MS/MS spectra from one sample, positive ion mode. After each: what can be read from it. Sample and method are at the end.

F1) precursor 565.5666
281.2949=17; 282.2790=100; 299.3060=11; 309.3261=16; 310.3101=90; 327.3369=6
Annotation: [M+H]+ of C36H72N2O2; probably N-[2-(hexadecanoylamino)ethyl]octadecanamide, CCCCCCCCCCCCCCCCCC(=O)NCCNC(=O)CCCCCCCCCCCCCCC or a near isomer. RT 15.3 min.
Ranked candidates for C36H72N2O2 [M+H]+: 73% N-[2-(hexadecanoylamino)ethyl]octadecanamide, CCCCCCCCCCCCCCCCCC(=O)NCCNC(=O)CCCCCCCCCCCCCCC; 27% not listed
Peak assignments: 327.3369: C20H43N2O+; 310.3101: C20H40NO+; 309.3261: C20H41N2+; 299.3060: C18H39N2O+; 282.2790: C18H36NO+; 281.2949: C18H37N2+

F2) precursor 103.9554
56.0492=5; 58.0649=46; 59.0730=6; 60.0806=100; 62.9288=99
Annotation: No annotation. RT 15.4 min.

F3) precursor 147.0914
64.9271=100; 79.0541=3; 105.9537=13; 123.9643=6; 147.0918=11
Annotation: Best ion formula, uncertain: C9H11N2+. The call may need more than this one scan. Much of the strong signal is not assigned to this ion. RT 15.4 min.

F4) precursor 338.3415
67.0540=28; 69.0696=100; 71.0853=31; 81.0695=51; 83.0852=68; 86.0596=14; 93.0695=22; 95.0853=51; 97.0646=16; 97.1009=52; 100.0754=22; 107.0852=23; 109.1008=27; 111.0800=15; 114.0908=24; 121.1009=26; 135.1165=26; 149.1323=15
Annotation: C22H44NO+; most likely C22H43NO as [M+H]+. No structure assigned. Likely class: Fatty Acyls. RT 15.4 min.
Peak assignments: 149.1323: C11H17+ (loss of C11H27NO); 135.1165: C10H15+; 121.1009: C9H13+; 114.0908: C6H12NO+; 111.0800: C7H11O+; 109.1008: C8H13+; 107.0852: C8H11+; 100.0754: C5H10NO+; 97.1009: C7H13+; 97.0646: C6H9O+; 95.0853: C7H11+; 93.0695: C7H9+; 86.0596: C4H8NO+; 83.0852: C6H11+; 81.0695: C6H9+; 71.0853: C5H11+; 69.0696: C5H9+; 67.0540: C5H7+

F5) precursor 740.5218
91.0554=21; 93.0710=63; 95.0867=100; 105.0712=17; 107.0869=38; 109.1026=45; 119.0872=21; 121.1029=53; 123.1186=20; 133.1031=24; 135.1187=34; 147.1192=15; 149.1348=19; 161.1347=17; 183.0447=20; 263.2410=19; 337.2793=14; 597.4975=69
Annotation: Composition C41H75NO8P+; not identified further. RT 15.5 min.

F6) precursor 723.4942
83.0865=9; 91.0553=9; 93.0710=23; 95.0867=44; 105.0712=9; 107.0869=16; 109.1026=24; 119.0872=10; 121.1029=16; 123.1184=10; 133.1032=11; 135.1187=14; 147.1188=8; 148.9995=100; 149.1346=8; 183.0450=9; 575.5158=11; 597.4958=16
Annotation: Best ion formula, uncertain: C39H73NaO8P+. RT 15.4 min.

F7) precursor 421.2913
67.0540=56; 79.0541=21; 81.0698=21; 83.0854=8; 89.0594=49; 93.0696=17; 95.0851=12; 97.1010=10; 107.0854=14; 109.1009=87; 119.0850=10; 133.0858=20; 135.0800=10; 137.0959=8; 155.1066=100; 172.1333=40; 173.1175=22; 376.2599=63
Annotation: Small ions: 173.1175 C9H17O3+, 172.1333 C9H18NO2+, 155.1066 C9H15O2+, 137.0959 C9H13O+, 135.0800 C9H11O+, 133.0858 C6H13O3+, 119.0850 C9H11+, 109.1009 C8H13+, 107.0854 C8H11+, 97.1010 C7H13+, 95.0851 C7H11+, 93.0696 C7H9+, 89.0594 C4H9O2+, 83.0854 C6H11+, 81.0698 C6H9+, 79.0541 C6H7+, 67.0540 C5H7+. RT 15.5 min.

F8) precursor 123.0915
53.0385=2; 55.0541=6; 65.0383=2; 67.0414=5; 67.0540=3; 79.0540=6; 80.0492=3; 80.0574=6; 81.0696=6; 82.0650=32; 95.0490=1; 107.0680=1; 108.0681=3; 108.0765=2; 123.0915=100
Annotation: Candidate ion formulas, none certain: C7H11N2+ (78% of fragment height). Top candidate: [M+H]+ of C7H10N2. Under C7H11N2+: assigned ions: 82.0650 C5H8N+, 81.0696 C6H9+, 80.0492 C5H6N+, 79.0540 C6H7+, 67.0540 C5H7+, 65.0383 C5H5+, 55.0541 C4H7+, 53.0385 C4H5+. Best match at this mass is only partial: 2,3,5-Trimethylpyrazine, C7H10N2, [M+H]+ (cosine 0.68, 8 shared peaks). RT 15.4 min.

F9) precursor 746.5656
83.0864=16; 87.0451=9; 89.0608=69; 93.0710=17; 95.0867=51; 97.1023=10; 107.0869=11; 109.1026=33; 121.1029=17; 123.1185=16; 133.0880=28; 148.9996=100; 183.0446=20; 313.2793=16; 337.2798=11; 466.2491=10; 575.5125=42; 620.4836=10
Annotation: Best ion formula, uncertain: C37H80NO13+. This scan alone may not settle the call. RT 15.5 min.

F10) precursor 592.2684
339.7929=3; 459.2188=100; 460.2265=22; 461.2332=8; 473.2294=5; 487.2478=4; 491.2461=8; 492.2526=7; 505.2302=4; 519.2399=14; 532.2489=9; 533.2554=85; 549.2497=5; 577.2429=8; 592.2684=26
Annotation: Losses from the precursor: C5H8O4 to 460.2265. Candidate ion formulas, none certain: C37H38NO6+ (88% of fragment height); C29H42N3O8S+ (93% of fragment height). RT 15.5 min.

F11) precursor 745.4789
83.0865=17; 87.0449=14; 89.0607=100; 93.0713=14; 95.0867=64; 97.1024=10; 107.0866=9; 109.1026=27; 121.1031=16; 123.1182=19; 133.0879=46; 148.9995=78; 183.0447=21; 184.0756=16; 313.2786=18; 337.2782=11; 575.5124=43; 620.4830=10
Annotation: Composition C41H71NaO8P+; not identified further. This ion alone may not settle the call. RT 15.3 min.

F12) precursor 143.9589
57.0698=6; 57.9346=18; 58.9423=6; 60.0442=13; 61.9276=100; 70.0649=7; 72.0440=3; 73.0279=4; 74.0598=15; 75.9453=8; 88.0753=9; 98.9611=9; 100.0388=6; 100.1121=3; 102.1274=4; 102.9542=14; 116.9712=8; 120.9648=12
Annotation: Likely inorganic or metal-containing ion. RT 15.4 min.

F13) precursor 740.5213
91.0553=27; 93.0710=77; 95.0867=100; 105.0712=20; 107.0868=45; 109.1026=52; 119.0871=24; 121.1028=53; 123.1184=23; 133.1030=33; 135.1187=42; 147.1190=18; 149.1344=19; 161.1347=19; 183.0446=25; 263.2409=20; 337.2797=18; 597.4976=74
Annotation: Composition C41H75NO8P+; not identified further. RT 15.4 min.

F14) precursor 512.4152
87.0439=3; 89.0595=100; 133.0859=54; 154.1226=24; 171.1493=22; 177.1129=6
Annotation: Best ion formula, uncertain: C26H58NO8+. RT 15.4 min.
Peak assignments: 154.1226: C9H16NO+; 133.0859: C6H13O3+; 89.0595: C4H9O2+

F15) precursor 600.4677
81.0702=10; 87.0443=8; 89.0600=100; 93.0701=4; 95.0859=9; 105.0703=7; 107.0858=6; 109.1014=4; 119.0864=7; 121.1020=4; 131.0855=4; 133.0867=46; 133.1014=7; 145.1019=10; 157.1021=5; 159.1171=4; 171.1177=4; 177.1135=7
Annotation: [M+NH4]+ of C30H62O10; a weak lead is Polidocanol, CCCCCCCCCCCCOCCOCCOCCOCCOCCOCCOCCOCCOCCO or something close to it. RT 15.3 min.
Ranked candidates for C30H62O10 [M+NH4]+: 67% Polidocanol, CCCCCCCCCCCCOCCOCCOCCOCCOCCOCCOCCOCCOCCO; 33% not listed
Peak assignments: 133.1014: C10H13+; 133.0867: C6H13O3+; 131.0855: C10H11+; 109.1014: C8H13+; 107.0858: C8H11+; 105.0703: C8H9+; 95.0859: C7H11+; 89.0600: C4H9O2+; 87.0443: C4H7O2+; 81.0702: C6H9+

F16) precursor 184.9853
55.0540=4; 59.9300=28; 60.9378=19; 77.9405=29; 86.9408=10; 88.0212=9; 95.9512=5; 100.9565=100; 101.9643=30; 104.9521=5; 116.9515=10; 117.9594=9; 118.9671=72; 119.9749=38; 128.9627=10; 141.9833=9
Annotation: Likely inorganic or metal-containing ion. RT 15.3 min.

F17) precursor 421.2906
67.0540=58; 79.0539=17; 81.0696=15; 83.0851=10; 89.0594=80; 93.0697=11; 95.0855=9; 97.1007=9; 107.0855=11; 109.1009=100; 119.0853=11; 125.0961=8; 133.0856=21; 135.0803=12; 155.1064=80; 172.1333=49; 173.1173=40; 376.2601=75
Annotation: Small ions: 173.1173 C9H17O3+, 172.1333 C9H18NO2+, 155.1064 C9H15O2+, 135.0803 C9H11O+, 133.0856 C6H13O3+, 125.0961 C8H13O+, 119.0853 C9H11+, 109.1009 C8H13+, 107.0855 C8H11+, 97.1007 C7H13+, 95.0855 C7H11+, 93.0697 C7H9+, 89.0594 C4H9O2+, 83.0851 C6H11+, 81.0696 C6H9+, 79.0539 C6H7+, 67.0540 C5H7+. Candidate ion formulas, none certain: C20H41N2O7+ (91% of fragment height). RT 15.3 min.

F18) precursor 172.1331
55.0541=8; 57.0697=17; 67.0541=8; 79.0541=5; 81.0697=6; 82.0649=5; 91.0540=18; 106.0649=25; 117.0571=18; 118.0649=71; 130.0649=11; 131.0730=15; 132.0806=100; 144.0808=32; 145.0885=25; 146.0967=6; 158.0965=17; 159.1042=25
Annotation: Best ion formula, uncertain: C9H18NO2+. Much of the strong signal is not assigned to this ion. RT 15.4 min.

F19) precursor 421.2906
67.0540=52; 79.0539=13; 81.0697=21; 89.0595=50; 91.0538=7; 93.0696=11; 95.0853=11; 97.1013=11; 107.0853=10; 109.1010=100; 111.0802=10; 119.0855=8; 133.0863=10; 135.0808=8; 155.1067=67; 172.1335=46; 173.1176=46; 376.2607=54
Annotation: Small ions: 173.1176 C9H17O3+, 172.1335 C9H18NO2+, 155.1067 C9H15O2+, 135.0808 C9H11O+, 133.0863 C6H13O3+, 119.0855 C9H11+, 111.0802 C7H11O+, 109.1010 C8H13+, 107.0853 C8H11+, 97.1013 C7H13+, 95.0853 C7H11+, 93.0696 C7H9+, 91.0538 C7H7+, 89.0595 C4H9O2+, 81.0697 C6H9+, 79.0539 C6H7+, 67.0540 C5H7+. RT 15.4 min.

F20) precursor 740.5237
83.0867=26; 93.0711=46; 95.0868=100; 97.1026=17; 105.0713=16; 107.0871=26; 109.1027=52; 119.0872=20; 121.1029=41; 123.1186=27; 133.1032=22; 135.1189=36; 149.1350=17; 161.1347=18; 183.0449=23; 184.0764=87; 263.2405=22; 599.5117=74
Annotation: Composition C41H75NO8P+; not identified further. RT 15.3 min.

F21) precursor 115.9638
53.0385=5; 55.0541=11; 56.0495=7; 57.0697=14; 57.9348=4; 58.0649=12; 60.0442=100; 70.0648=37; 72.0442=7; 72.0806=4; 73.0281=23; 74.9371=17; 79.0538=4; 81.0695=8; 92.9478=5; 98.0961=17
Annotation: Unassigned. RT 15.4 min.

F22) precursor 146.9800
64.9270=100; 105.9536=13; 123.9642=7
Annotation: Likely inorganic or metal-containing ion. This scan alone may not settle the call. RT 15.3 min.

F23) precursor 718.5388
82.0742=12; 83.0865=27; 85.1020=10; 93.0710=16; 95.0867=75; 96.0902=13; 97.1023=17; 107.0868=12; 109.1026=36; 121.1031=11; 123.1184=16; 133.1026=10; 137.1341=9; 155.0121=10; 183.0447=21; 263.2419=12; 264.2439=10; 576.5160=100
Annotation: Best ion formula, uncertain: C39H77NO8P+. RT 15.3 min.

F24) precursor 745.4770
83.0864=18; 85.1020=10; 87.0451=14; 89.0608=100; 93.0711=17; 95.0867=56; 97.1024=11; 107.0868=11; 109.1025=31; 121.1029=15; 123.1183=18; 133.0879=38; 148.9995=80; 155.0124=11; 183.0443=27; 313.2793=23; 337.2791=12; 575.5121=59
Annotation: Composition C41H71NaO8P+; not identified further. This ion alone may not settle the call. RT 15.5 min.

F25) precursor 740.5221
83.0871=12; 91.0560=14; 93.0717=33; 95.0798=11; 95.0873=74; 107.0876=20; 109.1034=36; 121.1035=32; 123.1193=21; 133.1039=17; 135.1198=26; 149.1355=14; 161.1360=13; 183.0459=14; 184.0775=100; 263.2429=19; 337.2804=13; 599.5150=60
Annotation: Composition C41H75NO8P+; not identified further. Much of the strong signal is not assigned to this ion. RT 15.4 min.

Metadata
Species: Piper
Acquired on: Orbitrap ID-X
Study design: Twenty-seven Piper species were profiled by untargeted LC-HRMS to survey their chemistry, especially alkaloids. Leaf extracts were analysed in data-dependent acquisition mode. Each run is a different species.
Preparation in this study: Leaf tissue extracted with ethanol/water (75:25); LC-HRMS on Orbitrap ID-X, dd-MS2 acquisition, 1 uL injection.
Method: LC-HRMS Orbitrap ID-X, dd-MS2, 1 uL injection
Extract: ethanol/water 75:25
Material: leaf
Study: Piper Plants LC-HRMS Screening
Keywords: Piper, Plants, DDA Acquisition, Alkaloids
